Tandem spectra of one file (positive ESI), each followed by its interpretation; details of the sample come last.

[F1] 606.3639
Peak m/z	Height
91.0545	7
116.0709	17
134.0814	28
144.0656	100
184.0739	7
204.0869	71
Fragments with one fitting formula: 144.0656 C6H10NO3+, 134.0814 C5H12NO3+, 116.0709 C5H10NO2+, 91.0545 C7H7+. No confident formula. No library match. Retention 10.3 min.

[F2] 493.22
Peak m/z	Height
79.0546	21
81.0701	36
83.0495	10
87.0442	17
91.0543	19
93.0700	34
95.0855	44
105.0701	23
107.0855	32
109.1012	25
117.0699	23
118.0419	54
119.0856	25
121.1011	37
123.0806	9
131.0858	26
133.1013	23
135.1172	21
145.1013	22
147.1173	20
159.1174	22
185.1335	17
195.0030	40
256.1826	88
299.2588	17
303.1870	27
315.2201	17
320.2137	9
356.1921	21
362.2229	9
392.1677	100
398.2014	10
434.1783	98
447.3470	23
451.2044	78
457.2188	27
Fragments with one fitting formula: 159.1174 C12H15+, 147.1173 C11H15+, 135.1172 C10H15+, 133.1013 C10H13+, 131.0858 C10H11+, 123.0806 C8H11O+, 121.1011 C9H13+, 119.0856 C9H11+, 117.0699 C9H9+, 109.1012 C8H13+, 107.0855 C8H11+, 105.0701 C8H9+, 95.0855 C7H11+, 93.0700 C7H9+, 91.0543 C7H7+, 87.0442 C4H7O2+, 83.0495 C5H7O+, 81.0701 C6H9+, 79.0546 C6H7+. Possible markers: 91.0543 (benzyl or tropylium). No confident formula. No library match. Retention 10.3 min.

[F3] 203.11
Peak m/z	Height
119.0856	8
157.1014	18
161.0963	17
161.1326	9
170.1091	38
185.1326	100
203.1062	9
No confident formula. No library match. Retention 10.4 min.

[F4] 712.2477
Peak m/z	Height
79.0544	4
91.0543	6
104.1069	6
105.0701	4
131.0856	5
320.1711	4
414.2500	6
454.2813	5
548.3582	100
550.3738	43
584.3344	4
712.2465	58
Fragments with one fitting formula: 104.1069 C5H14NO+, 91.0543 C7H7+. No confident formula. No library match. Retention 10.4 min.

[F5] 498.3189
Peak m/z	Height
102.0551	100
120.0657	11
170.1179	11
Fragments with one fitting formula: 170.1179 C9H16NO2+, 120.0657 C4H10NO3+, 102.0551 C4H8NO2+. No confident formula. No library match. Retention 10.4 min.

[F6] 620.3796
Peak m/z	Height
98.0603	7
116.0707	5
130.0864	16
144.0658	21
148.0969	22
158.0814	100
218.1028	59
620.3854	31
Fragments with one fitting formula: 158.0814 C7H12NO3+, 148.0969 C6H14NO3+, 144.0658 C6H10NO3+, 130.0864 C6H12NO2+, 116.0707 C5H10NO2+, 98.0603 C5H8NO+. No confident formula. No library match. Retention 10.5 min.

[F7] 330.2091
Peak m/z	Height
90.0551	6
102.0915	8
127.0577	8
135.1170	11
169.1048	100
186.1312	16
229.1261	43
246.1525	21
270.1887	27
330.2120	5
Fragments with one fitting formula: 135.1170 C10H15+, 102.0915 C5H12NO+, 90.0551 C3H8NO2+. No confident formula. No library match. Retention 10.5 min.

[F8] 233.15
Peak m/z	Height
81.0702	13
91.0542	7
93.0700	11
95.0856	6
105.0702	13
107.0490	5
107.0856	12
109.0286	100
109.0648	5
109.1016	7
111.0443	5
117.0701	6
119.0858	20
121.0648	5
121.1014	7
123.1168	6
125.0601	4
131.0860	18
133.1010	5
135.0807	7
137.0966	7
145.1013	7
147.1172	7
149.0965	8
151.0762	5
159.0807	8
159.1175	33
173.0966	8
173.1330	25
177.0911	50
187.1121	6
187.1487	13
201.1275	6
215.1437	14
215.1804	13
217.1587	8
Fragments with one fitting formula: 137.0966 C9H13O+, 123.1168 C9H15+, 121.1014 C9H13+, 109.1016 C8H13+, 107.0856 C8H11+, 95.0856 C7H11+, 93.0700 C7H9+, 81.0702 C6H9+. No confident formula. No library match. Retention 10.5 min.

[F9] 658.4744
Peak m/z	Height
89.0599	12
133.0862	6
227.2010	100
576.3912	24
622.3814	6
Fragments with one fitting formula: 133.0862 C6H13O3+, 89.0599 C4H9O2+. No confident formula. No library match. Retention 10.6 min.

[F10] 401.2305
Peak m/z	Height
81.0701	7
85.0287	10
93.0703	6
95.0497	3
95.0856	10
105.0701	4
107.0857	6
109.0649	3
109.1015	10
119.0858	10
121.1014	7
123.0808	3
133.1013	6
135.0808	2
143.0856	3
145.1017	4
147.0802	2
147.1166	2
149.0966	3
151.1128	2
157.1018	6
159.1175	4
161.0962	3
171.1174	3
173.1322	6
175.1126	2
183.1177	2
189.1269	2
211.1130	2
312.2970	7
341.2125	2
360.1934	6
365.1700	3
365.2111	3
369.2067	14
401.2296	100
Fragments with one fitting formula: 173.1322 C13H17+, 171.1174 C13H15+, 159.1175 C12H15+, 149.0966 C10H13O+, 147.1166 C11H15+, 143.0856 C11H11+, 135.0808 C9H11O+, 133.1013 C10H13+, 123.0808 C8H11O+, 121.1014 C9H13+, 119.0858 C9H11+, 109.1015 C8H13+, 109.0649 C7H9O+, 107.0857 C8H11+, 105.0701 C8H9+, 95.0856 C7H11+, 95.0497 C6H7O+, 93.0703 C7H9+, 85.0287 C4H5O2+, 81.0701 C6H9+. No confident formula. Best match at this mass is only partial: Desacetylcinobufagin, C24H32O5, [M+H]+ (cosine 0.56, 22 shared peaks). Retention 10.6 min.

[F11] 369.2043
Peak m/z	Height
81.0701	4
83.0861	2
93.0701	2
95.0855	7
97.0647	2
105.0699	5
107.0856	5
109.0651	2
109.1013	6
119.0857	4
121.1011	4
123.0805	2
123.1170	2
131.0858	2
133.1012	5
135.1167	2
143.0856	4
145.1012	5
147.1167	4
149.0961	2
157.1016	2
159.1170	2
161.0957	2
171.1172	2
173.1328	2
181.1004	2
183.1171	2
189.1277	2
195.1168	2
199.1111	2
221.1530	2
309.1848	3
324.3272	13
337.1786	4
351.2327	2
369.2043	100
Fragments with one fitting formula: 173.1328 C13H17+, 171.1172 C13H15+, 159.1170 C12H15+, 149.0961 C10H13O+, 147.1167 C11H15+, 143.0856 C11H11+, 135.1167 C10H15+, 133.1012 C10H13+, 131.0858 C10H11+, 123.1170 C9H15+, 123.0805 C8H11O+, 121.1011 C9H13+, 119.0857 C9H11+, 109.1013 C8H13+, 109.0651 C7H9O+, 107.0856 C8H11+, 105.0699 C8H9+, 97.0647 C6H9O+, 95.0855 C7H11+, 93.0701 C7H9+, 83.0861 C6H11+, 81.0701 C6H9+. No confident formula. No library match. Retention 10.6 min.

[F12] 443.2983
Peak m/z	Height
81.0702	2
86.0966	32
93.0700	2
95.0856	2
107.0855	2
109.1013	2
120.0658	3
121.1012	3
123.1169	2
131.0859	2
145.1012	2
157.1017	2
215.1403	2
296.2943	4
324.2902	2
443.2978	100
Fragments with one fitting formula: 131.0859 C10H11+, 123.1169 C9H15+, 121.1012 C9H13+, 120.0658 C4H10NO3+, 109.1013 C8H13+, 107.0855 C8H11+, 95.0856 C7H11+, 93.0700 C7H9+, 86.0966 C5H12N+, 81.0702 C6H9+. Possible markers: 86.0966 (leucine or isoleucine immonium). No confident formula. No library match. Retention 10.6 min.

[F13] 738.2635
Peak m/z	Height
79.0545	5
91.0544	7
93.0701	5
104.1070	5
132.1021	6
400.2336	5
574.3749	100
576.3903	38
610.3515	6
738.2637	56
Fragments with one fitting formula: 132.1021 C6H14NO2+, 91.0544 C7H7+, 79.0545 C6H7+. No confident formula. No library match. Retention 10.7 min.

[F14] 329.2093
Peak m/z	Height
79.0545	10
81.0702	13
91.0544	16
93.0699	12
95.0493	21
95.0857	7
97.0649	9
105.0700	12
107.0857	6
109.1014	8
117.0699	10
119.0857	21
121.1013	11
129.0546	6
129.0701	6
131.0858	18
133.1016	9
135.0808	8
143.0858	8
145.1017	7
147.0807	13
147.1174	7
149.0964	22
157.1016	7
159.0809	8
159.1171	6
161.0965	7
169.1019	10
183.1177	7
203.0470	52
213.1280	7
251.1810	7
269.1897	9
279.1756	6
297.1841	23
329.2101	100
Fragments with one fitting formula: 159.1171 C12H15+, 149.0964 C10H13O+, 147.1174 C11H15+, 135.0808 C9H11O+, 133.1016 C10H13+, 131.0858 C10H11+, 129.0701 C10H9+, 129.0546 C6H9O3+, 121.1013 C9H13+, 119.0857 C9H11+, 117.0699 C9H9+, 109.1014 C8H13+, 107.0857 C8H11+, 105.0700 C8H9+, 97.0649 C6H9O+, 95.0857 C7H11+, 95.0493 C6H7O+, 93.0699 C7H9+, 91.0544 C7H7+, 81.0702 C6H9+, 79.0545 C6H7+. Possible markers: 91.0544 (benzyl or tropylium). No confident formula. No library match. Retention 10.7 min.

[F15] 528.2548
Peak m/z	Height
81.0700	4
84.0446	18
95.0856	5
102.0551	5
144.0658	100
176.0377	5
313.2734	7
Fragments with one fitting formula: 144.0658 C6H10NO3+, 84.0446 C4H6NO+. Possible markers: 84.0446 (glutamate or glutamine fragment). No confident formula. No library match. Retention 10.8 min.

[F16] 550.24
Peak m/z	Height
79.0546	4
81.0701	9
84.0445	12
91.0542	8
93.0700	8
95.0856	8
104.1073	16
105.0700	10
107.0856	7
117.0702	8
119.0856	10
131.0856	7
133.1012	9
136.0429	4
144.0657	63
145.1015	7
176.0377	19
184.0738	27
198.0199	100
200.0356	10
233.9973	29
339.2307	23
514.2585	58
Fragments with one fitting formula: 144.0657 C6H10NO3+, 133.1012 C10H13+, 131.0856 C10H11+, 119.0856 C9H11+, 117.0702 C9H9+, 107.0856 C8H11+, 105.0700 C8H9+, 104.1073 C5H14NO+, 95.0856 C7H11+, 93.0700 C7H9+, 91.0542 C7H7+, 84.0445 C4H6NO+, 81.0701 C6H9+. Possible markers: 104.1073 (choline). No confident formula. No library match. Retention 10.8 min.

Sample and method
Source given for the study: environmental samples
Mass spectrometer: Q Exactive
Preparation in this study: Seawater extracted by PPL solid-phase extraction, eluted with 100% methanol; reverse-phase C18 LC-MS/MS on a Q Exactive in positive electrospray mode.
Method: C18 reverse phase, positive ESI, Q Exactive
Latitude and longitude as deposited: 34.85 N, 121.42 W
Material: seawater dissolved organic matter
Extract: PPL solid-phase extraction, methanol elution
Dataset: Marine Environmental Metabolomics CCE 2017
